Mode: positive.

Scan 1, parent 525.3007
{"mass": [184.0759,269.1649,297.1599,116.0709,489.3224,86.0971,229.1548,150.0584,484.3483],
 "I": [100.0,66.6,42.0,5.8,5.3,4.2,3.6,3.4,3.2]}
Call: Small ions: 116.0709 C5H10NO2+. Tentative formulas, best first: C27H45N2O6S+ 0.12. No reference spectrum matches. Retention 8.5 min.

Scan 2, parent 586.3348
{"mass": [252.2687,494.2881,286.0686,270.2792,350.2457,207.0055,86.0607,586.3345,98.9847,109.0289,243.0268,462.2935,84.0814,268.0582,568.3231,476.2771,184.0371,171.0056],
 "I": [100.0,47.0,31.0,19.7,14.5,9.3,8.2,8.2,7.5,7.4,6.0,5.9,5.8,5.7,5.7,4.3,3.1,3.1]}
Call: Tentative formulas, best first: C26H53NO11P+ 0.77; C31H49NNaO8+ 0.23. If right, neutral C26H52NO11P, [M+H]+. Under C26H53NO11P+: fragment formulas: 494.2881 C23H45NO8P+, 286.0686 C8H17NO8P+, 270.2792 C17H36NO+, 252.2687 C17H34N+. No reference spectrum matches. Retention 8.9 min.

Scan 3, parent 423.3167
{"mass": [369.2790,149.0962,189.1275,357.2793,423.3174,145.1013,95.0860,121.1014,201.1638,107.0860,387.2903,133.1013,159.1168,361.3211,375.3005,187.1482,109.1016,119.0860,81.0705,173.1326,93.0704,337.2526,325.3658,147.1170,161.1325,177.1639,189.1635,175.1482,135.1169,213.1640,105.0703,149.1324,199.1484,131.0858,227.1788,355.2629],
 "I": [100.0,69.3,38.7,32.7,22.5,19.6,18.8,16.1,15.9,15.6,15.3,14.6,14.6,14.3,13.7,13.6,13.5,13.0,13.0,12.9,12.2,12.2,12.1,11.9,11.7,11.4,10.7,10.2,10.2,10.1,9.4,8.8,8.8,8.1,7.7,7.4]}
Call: Small ions: 145.1013 C11H13+, 121.1014 C9H13+, 95.0860 C7H11+. No confident formula. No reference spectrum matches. Retention 8.9 min.

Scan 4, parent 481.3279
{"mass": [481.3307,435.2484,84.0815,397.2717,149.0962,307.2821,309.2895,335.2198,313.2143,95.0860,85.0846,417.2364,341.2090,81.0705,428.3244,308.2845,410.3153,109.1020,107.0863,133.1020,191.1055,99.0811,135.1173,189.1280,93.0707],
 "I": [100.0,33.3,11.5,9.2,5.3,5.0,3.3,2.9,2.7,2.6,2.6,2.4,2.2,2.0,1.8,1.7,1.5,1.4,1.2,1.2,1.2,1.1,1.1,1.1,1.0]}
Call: Small ions: 95.0860 C7H11+, 84.0815 C5H10N+, 81.0705 C6H9+. Often a marker: 84.0815 (lysine or pipecolate immonium); isomers are possible. No confident formula. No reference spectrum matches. Retention 8.8 min.

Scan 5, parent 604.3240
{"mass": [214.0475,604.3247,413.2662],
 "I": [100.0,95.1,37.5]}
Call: Fragments: 413.2662 C24H38NaO4+, 214.0475 C10H9NNaO3+. C34H47NNaO7+; most likely C34H47NO7 as [M+Na]+. No structure assigned. Confidence 0.83. Retention 8.9 min.
Possible structures for C34H47NO7 [M+Na]+ (probability): CC(CCC(=O)O)C1CCC2C3C(O)CC4CC(OC(=O)CC5C(=O)Nc6ccccc65)CCC4(C)C3CC(O)C12C (in silico) 0.20 | none of these 0.80

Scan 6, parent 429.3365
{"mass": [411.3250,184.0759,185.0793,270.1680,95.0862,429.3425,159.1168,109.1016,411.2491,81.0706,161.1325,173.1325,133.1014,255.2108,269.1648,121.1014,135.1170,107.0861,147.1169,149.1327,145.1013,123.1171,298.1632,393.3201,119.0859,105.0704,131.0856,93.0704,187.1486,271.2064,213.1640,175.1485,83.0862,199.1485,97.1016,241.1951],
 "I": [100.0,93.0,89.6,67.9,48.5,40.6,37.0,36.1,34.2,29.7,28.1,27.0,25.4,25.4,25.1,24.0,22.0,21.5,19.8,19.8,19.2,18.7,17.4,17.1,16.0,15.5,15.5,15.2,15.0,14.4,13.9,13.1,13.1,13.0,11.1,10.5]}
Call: Small ions: 159.1168 C12H15+, 109.1016 C8H13+, 95.0862 C7H11+. No confident formula. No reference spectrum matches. Retention 8.6 min.

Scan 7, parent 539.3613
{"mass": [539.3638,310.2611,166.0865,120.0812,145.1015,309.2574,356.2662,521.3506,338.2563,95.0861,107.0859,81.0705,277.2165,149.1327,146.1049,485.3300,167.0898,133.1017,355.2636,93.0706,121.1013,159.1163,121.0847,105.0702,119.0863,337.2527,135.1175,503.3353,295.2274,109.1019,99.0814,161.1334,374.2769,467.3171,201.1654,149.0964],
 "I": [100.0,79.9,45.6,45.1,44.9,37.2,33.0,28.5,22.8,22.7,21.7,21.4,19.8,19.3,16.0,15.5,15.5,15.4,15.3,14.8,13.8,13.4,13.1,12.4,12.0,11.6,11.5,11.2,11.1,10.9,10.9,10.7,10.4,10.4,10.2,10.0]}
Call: Losses from the precursor: H2O to 521.3506, 3 H2O to 485.3300. Small ions: 145.1015 C11H13+, 120.0812 C8H10N+, 95.0861 C7H11+. Often a marker: 120.0812 (phenylalanine immonium); isomers are possible. Tentative formulas, best first: C29H52N2O5P+ 0.16. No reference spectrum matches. Retention 8.6 min.

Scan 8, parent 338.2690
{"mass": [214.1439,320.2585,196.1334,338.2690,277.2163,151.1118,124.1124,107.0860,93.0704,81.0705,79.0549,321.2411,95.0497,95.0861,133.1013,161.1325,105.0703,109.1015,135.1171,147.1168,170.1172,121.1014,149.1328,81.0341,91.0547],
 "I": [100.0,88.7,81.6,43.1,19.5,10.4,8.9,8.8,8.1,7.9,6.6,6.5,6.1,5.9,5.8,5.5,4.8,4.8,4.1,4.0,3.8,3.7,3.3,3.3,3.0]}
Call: Losses from the precursor: H2O to 320.2585. A weak lead: NAE 18:3;O, C20H35NO3, [M+H]+. Confidence 0.64. Retention 8.8 min.

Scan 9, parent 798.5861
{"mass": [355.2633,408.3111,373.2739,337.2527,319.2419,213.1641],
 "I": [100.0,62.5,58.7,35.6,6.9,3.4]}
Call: [2M+NH4]+ of C24H38O4; a weak lead is 7alpha-hydroxy-3-oxo-5beta-cholan-24-oate, CC(CCC(=O)O)C1CCC2C3C(O)CC4CC(=O)CCC4(C)C3CCC12C or something close to it. This ion alone may not settle the call. Confidence 0.55. Retention 8.7 min.

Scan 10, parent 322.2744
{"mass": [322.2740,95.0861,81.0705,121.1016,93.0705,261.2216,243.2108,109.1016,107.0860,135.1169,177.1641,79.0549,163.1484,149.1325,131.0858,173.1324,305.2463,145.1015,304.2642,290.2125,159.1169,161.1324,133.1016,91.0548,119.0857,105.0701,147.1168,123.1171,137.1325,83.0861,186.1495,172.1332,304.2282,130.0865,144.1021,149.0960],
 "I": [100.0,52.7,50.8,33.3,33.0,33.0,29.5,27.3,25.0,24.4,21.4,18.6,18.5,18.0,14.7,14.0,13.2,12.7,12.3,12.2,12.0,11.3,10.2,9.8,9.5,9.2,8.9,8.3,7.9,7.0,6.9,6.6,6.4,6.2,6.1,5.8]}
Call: Losses from the precursor: H2O to 304.2642. A weak lead: NAE 18:3, C20H35NO2, [M+H]+. Confidence 0.57. Retention 8.5 min.

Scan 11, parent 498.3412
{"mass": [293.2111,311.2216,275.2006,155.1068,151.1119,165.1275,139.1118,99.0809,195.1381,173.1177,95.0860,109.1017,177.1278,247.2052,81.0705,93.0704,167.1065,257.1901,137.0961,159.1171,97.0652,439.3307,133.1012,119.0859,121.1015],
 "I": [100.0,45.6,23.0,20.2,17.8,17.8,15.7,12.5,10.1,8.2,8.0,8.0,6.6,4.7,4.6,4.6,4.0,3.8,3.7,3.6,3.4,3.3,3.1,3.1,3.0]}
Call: Tentative composition C27H48NO7+. Confidence 0.89. Retention 8.7 min.

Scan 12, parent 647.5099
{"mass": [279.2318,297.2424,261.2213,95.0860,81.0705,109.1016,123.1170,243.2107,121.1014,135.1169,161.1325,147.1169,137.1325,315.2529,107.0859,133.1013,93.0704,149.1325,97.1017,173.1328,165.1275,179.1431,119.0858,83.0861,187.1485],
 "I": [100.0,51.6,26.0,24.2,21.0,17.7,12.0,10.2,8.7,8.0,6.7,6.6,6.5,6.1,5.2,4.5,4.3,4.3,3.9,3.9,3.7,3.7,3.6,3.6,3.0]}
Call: Tentative formulas, best first: C36H71O9+ 0.83. If right, neutral C36H70O9, [M+H]+. Under C36H71O9+: peaks explained: 297.2424 C18H33O3+, 279.2318 C18H31O2+, 261.2213 C18H29O+, 109.1016 C8H13+, 95.0860 C7H11+, 81.0705 C6H9+. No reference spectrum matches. Retention 8.7 min.

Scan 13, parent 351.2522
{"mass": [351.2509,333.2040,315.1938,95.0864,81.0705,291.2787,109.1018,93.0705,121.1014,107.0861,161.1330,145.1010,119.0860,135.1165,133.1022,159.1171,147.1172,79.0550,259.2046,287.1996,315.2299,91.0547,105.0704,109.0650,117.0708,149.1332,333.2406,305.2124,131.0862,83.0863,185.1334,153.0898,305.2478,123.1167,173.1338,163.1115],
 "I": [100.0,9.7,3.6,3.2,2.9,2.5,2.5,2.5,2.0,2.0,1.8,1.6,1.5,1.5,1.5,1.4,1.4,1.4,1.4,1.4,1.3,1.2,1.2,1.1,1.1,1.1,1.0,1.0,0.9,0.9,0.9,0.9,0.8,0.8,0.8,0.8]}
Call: Tentative composition C19H36NaO4+. This ion alone may not settle the call. Confidence 0.77. Retention 8.6 min.

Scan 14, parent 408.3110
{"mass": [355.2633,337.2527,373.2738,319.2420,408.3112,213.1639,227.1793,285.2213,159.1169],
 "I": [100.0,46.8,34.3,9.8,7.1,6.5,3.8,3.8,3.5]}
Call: Losses from the precursor: H2O + NH3 to 373.2738. Peaks explained: 373.2738 C24H37O3+, 355.2633 C24H35O2+, 337.2527 C24H33O+, 319.2420 C24H31+. Likely 7alpha-hydroxy-3-oxo-5beta-cholan-24-oate, CC(CCC(=O)O)C1CCC2C3C(O)CC4CC(=O)CCC4(C)C3CCC12C or a close isomer (C24H38O4, [M+NH4]+). Class: Steroids and steroid derivatives. Confidence 0.82. Retention 8.7 min.
Possible structures for C24H38O4 [M+NH4]+ (probability): 12alpha-hydroxy-3-oxo-5beta-cholan-24-oate, CC(CCC(=O)O)C1CCC2C3CCC4CC(=O)CCC4(C)C3CC(O)C12C 0.28 | 7alpha-hydroxy-3-oxo-5beta-cholan-24-oate, CC(CCC(=O)O)C1CCC2C3C(O)CC4CC(=O)CCC4(C)C3CCC12C 0.21 | CC(CCC(=O)O)C1CCC2C3CC(=O)C4CC(O)CCC4(C)C3CCC12C 0.03 | none of these 0.48

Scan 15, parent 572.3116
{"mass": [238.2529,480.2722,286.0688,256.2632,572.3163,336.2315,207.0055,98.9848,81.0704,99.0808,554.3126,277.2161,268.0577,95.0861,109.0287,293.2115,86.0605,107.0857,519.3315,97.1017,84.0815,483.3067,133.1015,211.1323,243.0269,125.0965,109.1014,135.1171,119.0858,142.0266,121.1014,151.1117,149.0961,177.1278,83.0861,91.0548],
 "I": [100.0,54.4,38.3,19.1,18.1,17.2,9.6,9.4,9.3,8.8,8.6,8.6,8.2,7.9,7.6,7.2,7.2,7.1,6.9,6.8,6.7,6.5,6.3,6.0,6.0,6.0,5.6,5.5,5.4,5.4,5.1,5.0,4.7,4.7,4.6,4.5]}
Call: Small ions: 99.0808 C6H11O+, 95.0861 C7H11+, 81.0704 C6H9+. No confident formula. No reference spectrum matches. Retention 8.5 min.

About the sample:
Source: Mus musculus
Instrument: Q Exactive
Preparation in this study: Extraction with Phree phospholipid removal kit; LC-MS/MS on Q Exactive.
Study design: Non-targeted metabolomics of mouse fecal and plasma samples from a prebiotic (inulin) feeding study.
This injection: extract: Phree phospholipid removal kit; treatment: inulin prebiotic; material: feces
Study: Plasma and Fecal Samples
